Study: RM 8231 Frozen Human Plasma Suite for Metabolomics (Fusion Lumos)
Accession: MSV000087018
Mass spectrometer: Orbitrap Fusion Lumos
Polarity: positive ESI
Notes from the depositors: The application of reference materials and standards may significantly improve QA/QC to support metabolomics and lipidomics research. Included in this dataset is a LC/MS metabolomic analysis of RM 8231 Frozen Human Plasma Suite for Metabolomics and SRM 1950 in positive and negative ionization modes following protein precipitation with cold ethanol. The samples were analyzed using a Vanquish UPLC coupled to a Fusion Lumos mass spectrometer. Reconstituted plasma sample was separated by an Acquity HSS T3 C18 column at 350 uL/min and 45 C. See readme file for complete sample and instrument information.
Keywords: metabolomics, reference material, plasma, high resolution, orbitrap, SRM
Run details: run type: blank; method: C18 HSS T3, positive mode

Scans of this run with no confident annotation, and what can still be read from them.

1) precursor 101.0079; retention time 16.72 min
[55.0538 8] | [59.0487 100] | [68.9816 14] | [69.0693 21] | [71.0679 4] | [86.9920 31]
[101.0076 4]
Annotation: Likely magnesium adduct ion: MgC2H5O3+. A better scan would help confirm this.

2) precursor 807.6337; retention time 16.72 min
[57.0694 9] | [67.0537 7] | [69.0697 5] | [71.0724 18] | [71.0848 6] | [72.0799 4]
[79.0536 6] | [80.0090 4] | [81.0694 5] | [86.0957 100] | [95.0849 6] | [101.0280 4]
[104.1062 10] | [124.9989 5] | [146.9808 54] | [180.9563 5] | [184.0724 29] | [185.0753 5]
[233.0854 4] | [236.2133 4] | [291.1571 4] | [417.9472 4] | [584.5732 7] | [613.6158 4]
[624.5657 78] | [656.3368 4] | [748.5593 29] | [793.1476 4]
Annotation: Likely formula C45H89N2O6P ([M+Na]+, ion C45H89N2NaO6P+).
Peak assignments: 584.5732 C40H74NO+ | 146.9808 C2H5NaO4P+ | 104.1062 C5H14NO+ | 95.0849 C7H11+ | 86.0957 C5H12N+ | 81.0694 C6H9+ | 79.0536 C6H7+ | 72.0799 C4H10N+ | 71.0848 C5H11+ | 69.0697 C5H9+ | 67.0537 C5H7+ | 57.0694 C4H9+

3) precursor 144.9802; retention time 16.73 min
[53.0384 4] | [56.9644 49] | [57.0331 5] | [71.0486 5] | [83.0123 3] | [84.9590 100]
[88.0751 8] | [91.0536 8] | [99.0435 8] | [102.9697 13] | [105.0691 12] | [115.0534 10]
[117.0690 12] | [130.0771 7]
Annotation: Precursor loses C2H2O to 102.9697, C2H4O2 to 84.9590.

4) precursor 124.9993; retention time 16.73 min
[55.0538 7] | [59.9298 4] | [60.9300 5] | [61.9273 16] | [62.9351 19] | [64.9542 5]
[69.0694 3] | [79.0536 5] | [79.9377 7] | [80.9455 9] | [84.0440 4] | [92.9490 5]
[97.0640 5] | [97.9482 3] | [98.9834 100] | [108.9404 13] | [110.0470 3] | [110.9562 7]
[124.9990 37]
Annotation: Tentative composition C2H6O4P+. May be an in-source fragment.
Peak assignments: 124.9990 C2H6O4P+ precursor | 98.9834 H4O4P+ (C2H2 lost)

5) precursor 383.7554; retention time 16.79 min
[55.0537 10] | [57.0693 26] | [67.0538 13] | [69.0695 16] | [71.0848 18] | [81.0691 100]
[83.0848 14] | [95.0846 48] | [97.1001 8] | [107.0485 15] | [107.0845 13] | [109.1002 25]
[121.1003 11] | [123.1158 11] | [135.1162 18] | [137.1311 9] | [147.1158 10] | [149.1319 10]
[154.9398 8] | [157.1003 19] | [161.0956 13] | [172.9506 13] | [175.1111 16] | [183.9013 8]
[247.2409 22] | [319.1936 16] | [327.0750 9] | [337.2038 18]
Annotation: Small ions: 157.1003 C12H13+, 149.1319 C11H17+, 147.1158 C11H15+, 137.1311 C10H17+, 135.1162 C10H15+, 123.1158 C9H15+, 121.1003 C9H13+, 109.1002 C8H13+, 107.0845 C8H11+, 107.0485 C7H7O+, 97.1001 C7H13+, 95.0846 C7H11+, 83.0848 C6H11+, 81.0691 C6H9+, 71.0848 C5H11+, 69.0695 C5H9+, 67.0538 C5H7+, 57.0693 C4H9+, 55.0537 C4H7+.

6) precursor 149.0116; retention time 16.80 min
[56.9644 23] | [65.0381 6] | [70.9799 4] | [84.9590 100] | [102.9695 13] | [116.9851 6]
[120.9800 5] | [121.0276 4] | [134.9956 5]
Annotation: Likely calcium adduct ion: CaC3H9O4+.

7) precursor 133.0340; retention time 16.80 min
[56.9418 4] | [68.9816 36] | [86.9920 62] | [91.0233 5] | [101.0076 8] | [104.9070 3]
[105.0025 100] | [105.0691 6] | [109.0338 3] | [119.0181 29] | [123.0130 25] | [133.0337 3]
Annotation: Likely magnesium adduct ion: MgC3H9O4+.

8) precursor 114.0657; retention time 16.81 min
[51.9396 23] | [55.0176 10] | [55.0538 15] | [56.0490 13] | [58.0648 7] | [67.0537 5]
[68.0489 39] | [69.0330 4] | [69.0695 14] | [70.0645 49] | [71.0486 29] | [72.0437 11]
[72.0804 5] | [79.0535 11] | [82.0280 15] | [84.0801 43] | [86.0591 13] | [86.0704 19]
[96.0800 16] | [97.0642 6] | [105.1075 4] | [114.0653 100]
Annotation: Likely formula C4H7N3O ([M+H]+, ion C4H8N3O+).

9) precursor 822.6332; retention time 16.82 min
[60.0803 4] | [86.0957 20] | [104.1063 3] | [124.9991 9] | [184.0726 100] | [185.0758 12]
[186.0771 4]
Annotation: Probably PC O-40:5, C48H88NO7P, as [M+H]+.
Peak assignments: 184.0726 C5H15NO4P+ | 124.9991 C2H6O4P+ | 86.0957 C5H12N+

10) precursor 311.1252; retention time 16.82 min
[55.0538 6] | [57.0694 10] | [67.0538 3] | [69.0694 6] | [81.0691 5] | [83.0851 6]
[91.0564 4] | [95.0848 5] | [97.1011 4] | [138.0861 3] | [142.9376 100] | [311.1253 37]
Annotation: Tentative composition C14H28ClOS2+. A better scan would help confirm this.
Peak assignments: 311.1253 C14H28ClOS2+ precursor | 142.9376 C2H4ClOS2+ | 95.0848 C7H11+ | 83.0851 C6H11+ | 81.0691 C6H9+ | 69.0694 C5H9+ | 57.0694 C4H9+ | 55.0538 C4H7+

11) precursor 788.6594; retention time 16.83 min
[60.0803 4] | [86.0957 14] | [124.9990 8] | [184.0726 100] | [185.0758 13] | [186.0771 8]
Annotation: Tentative composition C44H91N3O6P+. Another ion of the same compound would help confirm this.
Peak assignments: 184.0726 C5H15NO4P+ | 124.9990 C2H6O4P+ | 86.0957 C5H12N+

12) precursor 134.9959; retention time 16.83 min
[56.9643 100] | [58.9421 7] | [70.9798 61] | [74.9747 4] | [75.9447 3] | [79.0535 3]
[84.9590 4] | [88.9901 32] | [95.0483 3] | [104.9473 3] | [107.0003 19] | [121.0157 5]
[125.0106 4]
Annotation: Likely calcium adduct ion: CaC2H7O4+.

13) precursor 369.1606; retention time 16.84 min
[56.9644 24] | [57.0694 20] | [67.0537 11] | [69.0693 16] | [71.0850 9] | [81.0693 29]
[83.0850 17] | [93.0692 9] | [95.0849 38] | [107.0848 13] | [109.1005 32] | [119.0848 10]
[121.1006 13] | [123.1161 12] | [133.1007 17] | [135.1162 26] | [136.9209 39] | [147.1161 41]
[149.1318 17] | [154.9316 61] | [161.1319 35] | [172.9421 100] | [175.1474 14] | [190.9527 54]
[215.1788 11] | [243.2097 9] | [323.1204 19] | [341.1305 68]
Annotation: Small ions: 161.1319 C12H17+, 149.1318 C11H17+, 147.1161 C11H15+, 135.1162 C10H15+, 133.1007 C10H13+, 123.1161 C9H15+, 121.1006 C9H13+, 119.0848 C9H11+, 109.1005 C8H13+, 107.0848 C8H11+, 95.0849 C7H11+, 93.0692 C7H9+, 83.0850 C6H11+, 81.0693 C6H9+, 71.0850 C5H11+, 69.0693 C5H9+, 67.0537 C5H7+, 57.0694 C4H9+.

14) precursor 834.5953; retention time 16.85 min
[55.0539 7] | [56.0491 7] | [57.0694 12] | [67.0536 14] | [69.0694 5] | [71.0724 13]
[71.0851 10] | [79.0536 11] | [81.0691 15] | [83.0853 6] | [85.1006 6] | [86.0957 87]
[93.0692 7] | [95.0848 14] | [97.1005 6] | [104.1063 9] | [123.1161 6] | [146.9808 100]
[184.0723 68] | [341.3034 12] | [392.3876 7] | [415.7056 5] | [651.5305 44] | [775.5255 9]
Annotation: Likely formula C46H86NO8P ([M+Na]+, ion C46H86NNaO8P+). Likely class: Glycerophospholipids.
Peak assignments: 651.5305 C43H71O4+ | 341.3034 C21H41O3+ | 146.9808 C2H5NaO4P+ | 123.1161 C9H15+ | 104.1063 C5H14NO+ | 97.1005 C7H13+ | 95.0848 C7H11+ | 93.0692 C7H9+ | 86.0957 C5H12N+ | 85.1006 C6H13+ | 83.0853 C6H11+ | 81.0691 C6H9+ | 79.0536 C6H7+ | 71.0851 C5H11+ | 69.0694 C5H9+ | 67.0536 C5H7+ | 57.0694 C4H9+ | 56.0491 C3H6N+ | 55.0539 C4H7+

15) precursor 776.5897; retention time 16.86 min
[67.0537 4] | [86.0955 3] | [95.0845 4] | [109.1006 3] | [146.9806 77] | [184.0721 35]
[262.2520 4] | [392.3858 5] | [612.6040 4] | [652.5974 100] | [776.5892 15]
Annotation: Tentative composition C44H84NNaO6P+. Another ion of the same compound would help confirm this.
Peak assignments: 776.5892 C44H84NNaO6P+ precursor | 652.5974 C42H79NNaO2+ | 612.6040 C42H78NO+ | 392.3858 C26H50NO+ | 262.2520 C18H32N+ | 146.9806 C2H5NaO4P+

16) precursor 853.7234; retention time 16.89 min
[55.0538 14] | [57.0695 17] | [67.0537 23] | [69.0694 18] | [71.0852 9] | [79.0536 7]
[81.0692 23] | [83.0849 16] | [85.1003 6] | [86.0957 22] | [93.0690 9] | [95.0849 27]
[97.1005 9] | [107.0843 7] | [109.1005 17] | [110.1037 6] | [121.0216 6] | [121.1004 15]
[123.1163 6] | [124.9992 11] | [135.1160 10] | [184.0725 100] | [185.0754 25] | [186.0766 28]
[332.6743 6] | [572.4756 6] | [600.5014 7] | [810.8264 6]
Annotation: Small ions: 135.1160 C10H15+, 123.1163 C9H15+, 121.1004 C9H13+, 109.1005 C8H13+, 107.0843 C8H11+, 97.1005 C7H13+, 95.0849 C7H11+, 93.0690 C7H9+, 86.0957 C5H12N+, 85.1003 C6H13+, 83.0849 C6H11+, 81.0692 C6H9+, 79.0536 C6H7+, 71.0852 C5H11+, 69.0694 C5H9+, 67.0537 C5H7+, 57.0695 C4H9+, 55.0538 C4H7+.

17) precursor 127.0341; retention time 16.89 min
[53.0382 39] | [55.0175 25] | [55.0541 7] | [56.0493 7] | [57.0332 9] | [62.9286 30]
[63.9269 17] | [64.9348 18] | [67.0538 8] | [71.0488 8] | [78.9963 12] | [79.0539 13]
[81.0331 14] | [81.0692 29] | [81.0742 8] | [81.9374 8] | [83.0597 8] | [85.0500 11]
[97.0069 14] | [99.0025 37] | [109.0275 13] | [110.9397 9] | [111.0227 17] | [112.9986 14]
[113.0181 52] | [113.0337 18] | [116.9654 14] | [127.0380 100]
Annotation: Precursor loses C2H4 to 99.0025. Small ions: 53.0382 C4H5+.

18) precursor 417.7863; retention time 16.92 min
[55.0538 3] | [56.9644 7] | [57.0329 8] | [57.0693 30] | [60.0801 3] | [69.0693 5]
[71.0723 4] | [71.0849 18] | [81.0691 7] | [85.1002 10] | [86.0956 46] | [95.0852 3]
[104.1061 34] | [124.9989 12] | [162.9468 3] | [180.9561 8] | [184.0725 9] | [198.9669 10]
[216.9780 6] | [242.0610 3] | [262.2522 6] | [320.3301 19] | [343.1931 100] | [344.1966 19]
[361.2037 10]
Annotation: Small ions: 104.1061 C5H14NO+, 86.0956 C5H12N+, 85.1002 C6H13+, 81.0691 C6H9+, 71.0849 C5H11+, 57.0693 C4H9+, 57.0329 C3H5O+.

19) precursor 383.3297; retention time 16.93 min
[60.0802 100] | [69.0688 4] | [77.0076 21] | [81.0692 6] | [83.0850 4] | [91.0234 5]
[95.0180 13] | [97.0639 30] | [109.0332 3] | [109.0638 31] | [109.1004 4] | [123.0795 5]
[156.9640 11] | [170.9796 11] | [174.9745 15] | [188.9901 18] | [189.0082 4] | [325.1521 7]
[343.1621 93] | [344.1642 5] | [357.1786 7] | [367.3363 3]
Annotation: Ion formula C27H43O+; adduct and structure open. A better scan would help confirm this. Much of the strong signal is not assigned to this ion.
